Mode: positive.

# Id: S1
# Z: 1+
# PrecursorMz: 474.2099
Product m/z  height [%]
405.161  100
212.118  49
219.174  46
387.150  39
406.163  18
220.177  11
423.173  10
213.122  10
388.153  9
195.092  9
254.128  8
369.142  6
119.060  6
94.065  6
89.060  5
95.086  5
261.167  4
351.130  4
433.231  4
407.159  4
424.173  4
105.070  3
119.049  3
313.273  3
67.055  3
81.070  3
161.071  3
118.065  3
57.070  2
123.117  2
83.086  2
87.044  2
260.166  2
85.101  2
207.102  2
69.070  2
Small ions: 119.060 C7H7N2+, 94.065 C6H8N+, 89.060 C4H9O2+. No confident formula. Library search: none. Retention time: 48.2 min.

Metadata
Organism or sample type: Nelumbo nucifera
Acquired on: Q Exactive
Study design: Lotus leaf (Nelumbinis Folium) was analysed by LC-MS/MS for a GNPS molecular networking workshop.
Method: Q Exactive
Material: leaf
Project: Workshop molecular network
Keywords: Lotus leaf (Nelumbinis Folium), GNPS
